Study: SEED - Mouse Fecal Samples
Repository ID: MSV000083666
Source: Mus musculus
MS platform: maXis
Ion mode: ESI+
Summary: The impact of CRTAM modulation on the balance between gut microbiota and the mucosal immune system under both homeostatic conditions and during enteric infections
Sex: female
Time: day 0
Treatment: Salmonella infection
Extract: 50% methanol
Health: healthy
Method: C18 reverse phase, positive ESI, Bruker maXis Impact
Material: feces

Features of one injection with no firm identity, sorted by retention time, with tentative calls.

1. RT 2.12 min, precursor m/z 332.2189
70.066:38 72.082:201[C4H10N+] 73.089:34 74.063:73 101.073:116 110.100:69 120.081:39 128.109:205[C7H14NO+] 129.104:91[C6H13N2O+] 130.066:37 147.044:37 152.050:31 155.118:37 167.071:211[C9H11O3+] 168.083:33 173.130:999[C8H17N2O2+] 174.132:82 201.125:41[C9H17N2O3+] 209.077:52 212.102:33 214.000:76 234.130:47
Ion C15H30N3O5+, likely [M+H]+ of C15H29N3O5; structure open. Confidence 0.94.
Candidates for C15H29N3O5 [M+H]+, with the chance of each: Thr-Val-Leu, CC(C)CC(NC(=O)C(NC(=O)C(N)C(C)O)C(C)C)C(=O)O (0.21) | Thr-Val-Ile, CCC(C)C(NC(=O)C(NC(=O)C(N)C(C)O)C(C)C)C(=O)O (0.09) | something else (0.70)

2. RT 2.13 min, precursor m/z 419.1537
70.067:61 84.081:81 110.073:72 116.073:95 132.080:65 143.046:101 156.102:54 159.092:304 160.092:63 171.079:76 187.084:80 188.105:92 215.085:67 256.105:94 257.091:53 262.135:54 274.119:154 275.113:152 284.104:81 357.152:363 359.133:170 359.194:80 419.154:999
Losses from the precursor: C2H4O2 to 359.133. Small ions: 84.081 C5H10N+, 70.067 C4H8N+. Often a marker: 84.081 (lysine or pipecolate immonium), 70.067 (proline immonium); isomers are possible. No formula scored well. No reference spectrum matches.

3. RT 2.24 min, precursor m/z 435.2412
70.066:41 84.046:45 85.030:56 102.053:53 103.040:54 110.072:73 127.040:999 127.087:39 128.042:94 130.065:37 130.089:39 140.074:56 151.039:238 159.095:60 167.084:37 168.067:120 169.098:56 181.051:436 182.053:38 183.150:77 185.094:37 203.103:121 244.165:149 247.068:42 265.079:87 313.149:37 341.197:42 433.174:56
Small ions: 103.040 C4H7O3+, 85.030 C4H5O2+. No formula scored well. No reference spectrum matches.

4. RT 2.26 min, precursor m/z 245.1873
69.071:124[C5H9+] 84.045:38 86.098:999[C5H12N+] 87.100:49 103.055:33 131.049:55[C9H7O+] 132.046:36 132.104:67[C6H14NO2+] 151.045:132 187.040:46 188.072:56
[M+H]+ of C12H24N2O3; a weak lead is H-Leu-Ile-OH, CCC(C)C(NC(=O)C(N)CC(C)C)C(=O)O or something close to it. Likely class: Carboxylic acids and derivatives. Confidence 0.51.
Candidates for C12H24N2O3 [M+H]+, with the chance of each: Isoleucylisoleucine, CCC(C)C(N)C(=O)NC(C(=O)O)C(C)CC (0.06) | Leucylleucine, CC(C)CC(N)C(=O)NC(CC(C)C)C(=O)O (0.05) | H-Leu-Ile-OH, CCC(C)C(NC(=O)C(N)CC(C)C)C(=O)O (0.05) | H-Ile-Leu-OH, CCC(C)C(N)C(=O)NC(CC(C)C)C(=O)O (0.04) | something else (0.80)

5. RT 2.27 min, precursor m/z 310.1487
91.053:32 100.023:139[C4H6NS+] 101.025:33 105.003:41 121.104:36 126.060:34 130.050:37 131.086:47[C10H11+] 146.028:999[C5H8NO2S+] 147.030:53 147.085:34 264.211:36 268.207:37 308.191:35 310.148:594[precursor]
Best ion formula, uncertain: C16H24NO3S+. Confidence 0.56.
Candidates for C16H23NO3S [M+H]+, with the chance of each: CCC(C)(C)c1ccc(OCC2NC(C(=O)O)CS2)cc1 (0.09) | Cc1ccc(C(C)(C)C)c(OCC2NC(C(=O)O)CS2)c1 (0.08) | something else (0.83)

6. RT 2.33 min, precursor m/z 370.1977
70.068:93 84.045:67[C4H6NO+] 84.082:68[C5H10N+] 86.096:142[C5H12N+] 105.035:70 110.072:558[C5H8N3+] 133.104:93 137.060:94[C8H9O2+] 147.045:150[C9H7O2+] 148.096:84 156.078:173[C6H10N3O2+] 162.055:81[C9H8NO2+] 164.070:69[C9H10NO2+] 167.083:81[C8H11N2O2+] 215.069:115[C8H11N2O5+] 216.099:72[C8H14N3O4+] 236.118:113[C15H14N3+] 243.066:73 251.140:181[C13H19N2O3+] 261.073:129 275.052:237 289.070:131 306.181:104[C16H24N3O3+] 309.183:63[C16H25N2O4+] 324.193:999[C16H26N3O4+] 325.191:139 326.208:90[C16H28N3O4+] 370.200:805[precursor]
Ion C17H28N3O6+, likely [M+H]+ of C17H27N3O6; structure open. This scan alone may not settle the call. Confidence 0.81.
Candidates for C17H27N3O6 [M+H]+, with the chance of each: O=C(O)CCCCCCCCC(O)C(=O)NC(Cc1cnc[nH]1)C(=O)O (in silico) (0.07) | O=C(O)CCCCCCCC(O)CC(=O)NC(Cc1cnc[nH]1)C(=O)O (in silico) (0.04) | something else (0.89)

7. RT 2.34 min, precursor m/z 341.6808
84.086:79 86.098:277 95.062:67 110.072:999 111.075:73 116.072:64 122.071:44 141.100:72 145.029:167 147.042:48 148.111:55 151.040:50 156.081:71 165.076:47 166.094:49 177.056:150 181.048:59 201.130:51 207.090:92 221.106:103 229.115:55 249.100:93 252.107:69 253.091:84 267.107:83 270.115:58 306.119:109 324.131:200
Small ions: 116.072 C5H10NO2+, 95.062 C5H7N2+, 86.098 C5H12N+. Often a marker: 86.098 (leucine or isoleucine immonium); isomers are possible. No formula scored well. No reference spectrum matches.

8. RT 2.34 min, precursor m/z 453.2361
84.082:16[C5H10N+] 177.104:59[C10H13N2O+] 179.121:30 203.105:24[C8H15N2O4+] 238.156:24[C12H20N3O2+] 261.160:14[C15H21N2O2+] 282.145:38[C13H20N3O4+] 304.204:120[C17H26N3O2+] 305.203:28 306.215:23 321.227:19 322.213:44[C17H28N3O3+] 323.247:24[C17H31N4O2+] 348.193:238[C18H26N3O4+] 349.195:72 350.203:14 365.220:62[C18H29N4O4+] 365.253:24 366.205:72[C18H28N3O5+] 367.201:22[C17H27N4O5+] 367.235:45[C18H31N4O4+] 391.235:13[C20H31N4O4+] 409.243:77 410.249:16 411.224:135[C19H31N4O6+] 412.228:44 435.227:13[C21H31N4O6+] 453.234:999[precursor]
Best ion formula, uncertain: C21H33N4O7+. Confidence 0.74.

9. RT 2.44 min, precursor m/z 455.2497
110.072:37[C5H8N3+] 110.097:28[C7H12N+] 120.082:28[C8H10N+] 128.072:40[C6H10NO2+] 134.097:32[C9H12N+] 158.027:65 161.110:29 164.108:108[C10H14NO+] 165.110:34 176.036:34[C9H6NO3+] 187.104:40 215.141:93 229.155:45 231.099:55[C9H15N2O5+] 237.147:38 267.136:66 268.132:29 284.164:32 350.209:72 367.232:63[C16H32N4NaO4+] 368.223:129[C18H30N3O5+] 369.220:33 410.242:31 411.262:45[C18H36N4NaO5+] 413.243:103 414.244:31 452.254:74 455.251:999[precursor]
Best ion formula, uncertain: C19H36N4NaO7+. This ion alone may not settle the call. Confidence 0.69.

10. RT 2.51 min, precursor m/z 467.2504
128.107:9[C7H14NO+] 142.087:12[C7H12NO2+] 155.118:33[C8H15N2O+] 159.114:22[C7H15N2O2+] 191.119:38[C11H15N2O+] 193.136:12[C11H17N2O+] 201.124:60[C9H17N2O3+] 210.161:9[C11H20N3O+] 252.173:22[C13H22N3O2+] 279.134:43 296.161:29[C14H22N3O4+] 318.219:61[C18H28N3O2+] 319.221:10 320.198:19[C17H26N3O3+] 336.230:14[C18H30N3O3+] 362.209:184[C19H28N3O4+] 363.213:44 379.237:20[C19H31N4O4+] 379.272:22[C20H35N4O3+] 380.218:35[C19H30N3O5+] 381.248:19 421.243:16 423.261:68[C21H35N4O5+] 424.264:20 425.240:103[C20H33N4O6+] 426.241:24 449.241:23[C22H33N4O6+] 467.250:999[precursor]
Best ion formula, uncertain: C22H35N4O7+. Confidence 0.58.
Candidates for C22H34N4O7 [M+H]+, with the chance of each: CC(=O)NC(CCCCN=c1ccn(CCCCC(NC(C)=O)C(=O)O)c(C)c1O)C(=O)O (0.23) | something else (0.77)

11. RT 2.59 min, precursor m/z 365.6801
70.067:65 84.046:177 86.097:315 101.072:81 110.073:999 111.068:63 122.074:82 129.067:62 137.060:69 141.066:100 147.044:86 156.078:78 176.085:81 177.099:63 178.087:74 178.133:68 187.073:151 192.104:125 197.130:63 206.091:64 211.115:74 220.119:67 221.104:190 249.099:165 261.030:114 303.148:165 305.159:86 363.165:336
Small ions: 141.066 C6H9N2O2+, 101.072 C4H9N2O+, 86.097 C5H12N+, 84.046 C4H6NO+, 70.067 C4H8N+. Often a marker: 86.097 (leucine or isoleucine immonium), 84.046 (glutamate or glutamine fragment); isomers are possible. No formula scored well. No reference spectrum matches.

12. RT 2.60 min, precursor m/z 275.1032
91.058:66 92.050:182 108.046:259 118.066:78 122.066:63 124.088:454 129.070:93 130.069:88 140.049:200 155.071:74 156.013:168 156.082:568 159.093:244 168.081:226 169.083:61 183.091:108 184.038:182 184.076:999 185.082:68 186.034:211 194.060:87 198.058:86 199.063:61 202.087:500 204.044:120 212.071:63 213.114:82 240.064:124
Candidate ion formulas, none certain: C14H15N2O4+, score 0.70. Top candidate: [M+H]+ of C14H14N2O4. Under C14H15N2O4+: fragment formulas: 212.071 C13H10NO2+, 202.087 C12H12NO2+, 198.058 C12H8NO2+, 184.076 C12H10NO+, 183.091 C12H11N2+, 168.081 C12H10N+, 159.093 C10H11N2+, 156.082 C11H10N+, 155.071 C8H11O3+, 129.070 C10H9+, 118.066 C8H8N+, 108.046 C6H6NO+, 92.050 C6H6N+. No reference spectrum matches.

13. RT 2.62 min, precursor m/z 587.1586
127.040:36[C6H7O3+] 149.021:37[C6H6NaO3+] 173.129:24 176.038:18 181.051:18[C9H9O4+] 185.044:42[C6H10NaO5+] 201.125:18[C12H18NaO+] 215.141:56[C13H20NaO+] 238.073:16 267.086:25 272.164:16 299.071:18 311.077:20 317.082:40 329.085:126[C12H18NaO9+] 330.091:23 349.262:18 399.127:113[C16H24NaO10+] 400.134:35 443.118:47 455.119:36[C18H24NaO12+] 461.126:425[C17H26NaO13+] 462.133:110 463.134:26 485.131:17 525.159:45[C22H30NaO13+] 527.139:25[C21H28NaO14+] 587.158:999[precursor]
[M+Na]+ of C23H32O16; a weak lead is Cc1occc(=O)c1OC1OC(COC(=O)CC(C)(O)CC(=O)O)C(O)C(O)C1OC1OCC(O)(CO)C1O or something close to it. Likely class: Saccharolipids. Confidence 0.66.
Candidates for C23H32O16 [M+Na]+, with the chance of each: Cc1occc(=O)c1OC1OC(COC(=O)CC(C)(O)CC(=O)O)C(O)C(O)C1OC1OCC(O)(CO)C1O (0.66) | something else (0.34)

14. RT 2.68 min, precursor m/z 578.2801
116.071:17[C5H10NO2+] 120.082:22[C8H10N+] 173.093:94[C7H13N2O3+] 224.103:26 235.101:15 237.127:16 242.114:37 260.128:31 267.098:27 294.147:26 320.159:16 334.176:56 338.169:75 362.186:17 366.165:27 384.178:27 437.209:38 463.217:18[C20H32N4NaO7+] 481.228:126[C20H34N4NaO8+] 482.230:61 490.228:20[C21H33N5NaO7+] 495.236:29 516.234:16[C24H35N3NaO8+] 534.254:102[C23H37N5NaO8+] 535.261:32 560.270:56[C25H39N5NaO8+] 561.274:23 578.280:999[precursor]
Ion C25H41N5NaO9+, likely [M+Na]+ of C25H41N5O9; structure open. Likely class: Polypeptides. This scan alone may not settle the call. Confidence 0.87.

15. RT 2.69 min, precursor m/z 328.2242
70.067:390[C4H8N+] 71.069:31 86.097:168[C5H12N+] 100.076:37 110.071:82[C5H8N3+] 116.073:46[C5H10NO2+] 120.082:63[C8H10N+] 136.075:34 169.136:53[C9H17N2O+] 179.085:30 183.084:33 213.162:38 215.140:999[C10H19N2O3+] 216.067:41 216.146:101 239.070:69 239.126:30 241.050:31 254.118:32 282.121:30 285.115:44 297.111:62
[M+H]+ of C16H29N3O4; a weak lead is Ile-Pro-Val, CCC(C)C(N)C(=O)N1CCCC1C(=O)NC(C(=O)O)C(C)C or something close to it. Confidence 0.52.
Candidates for C16H29N3O4 [M+H]+, with the chance of each: Leu-Pro-Val, CC(C)CC(N)C(=O)N1CCCC1C(=O)NC(C(=O)O)C(C)C (0.27) | Ile-Pro-Val, CCC(C)C(N)C(=O)N1CCCC1C(=O)NC(C(=O)O)C(C)C (0.23) | something else (0.50)

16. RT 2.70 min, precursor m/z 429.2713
70.067:214 72.083:77 84.044:100[C4H6NO+] 110.072:117[C5H8N3+] 116.070:113 128.107:83 130.067:92[C9H8N+] 136.062:97[C4H10NO4+] 140.071:200[C7H10NO2+] 141.078:68[C5H9N4O+] 150.077:460[C5H12NO4+] 155.085:65 159.094:175[C10H11N2+] 159.114:93[C7H15N2O2+] 170.060:117[C11H8NO+] 171.116:77 173.046:59 173.130:146[C8H17N2O2+] 174.055:147[C10H8NO2+] 187.109:380[C8H15N2O3+] 213.123:61 215.103:65[C9H15N2O4+] 215.141:62[C10H19N2O3+] 229.156:999[C11H21N2O3+] 230.157:169 255.066:71 313.118:125 332.153:85
Ion C20H37N4O6+, likely [M+H]+ of C20H36N4O6; structure open. This scan alone may not settle the call. Confidence 0.87.

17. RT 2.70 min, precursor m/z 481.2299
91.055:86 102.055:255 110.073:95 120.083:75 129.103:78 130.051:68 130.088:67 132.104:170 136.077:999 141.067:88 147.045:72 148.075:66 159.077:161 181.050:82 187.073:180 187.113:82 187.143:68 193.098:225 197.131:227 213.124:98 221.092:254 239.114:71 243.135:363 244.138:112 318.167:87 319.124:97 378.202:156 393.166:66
Small ions: 130.088 C6H12NO2+, 120.083 C8H10N+, 102.055 C4H8NO2+, 91.055 C7H7+. No formula scored well. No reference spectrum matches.

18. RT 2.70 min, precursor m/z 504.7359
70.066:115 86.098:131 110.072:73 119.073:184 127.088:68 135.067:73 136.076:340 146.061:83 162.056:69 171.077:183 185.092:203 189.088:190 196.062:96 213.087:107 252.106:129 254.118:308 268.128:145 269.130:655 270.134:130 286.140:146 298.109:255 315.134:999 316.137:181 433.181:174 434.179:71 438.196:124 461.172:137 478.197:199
Small ions: 86.098 C5H12N+, 70.066 C4H8N+. No formula scored well. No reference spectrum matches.

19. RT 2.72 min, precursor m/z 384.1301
84.081:38 110.073:43 111.076:32 116.074:32 118.065:38 119.051:36 119.071:39 130.066:62[C9H8N+] 146.061:44[C9H8NO+] 147.045:40 148.113:189[C10H14N+] 155.087:45[C12H11+] 156.080:45 160.077:45[C10H10NO+] 162.055:999[C9H8NO2+] 163.059:96 179.071:43[C10H11O3+] 186.058:35 188.072:127[C11H10NO2+] 190.052:147[C10H8NO3+] 191.055:33 204.066:61[C11H10NO3+] 206.082:112[C11H12NO3+] 207.067:51[C11H11O4+] 213.117:32 215.139:70 222.077:159[C11H12NO4+] 382.233:40
Best ion formula, uncertain: C17H22NO9+. Confidence 0.57.
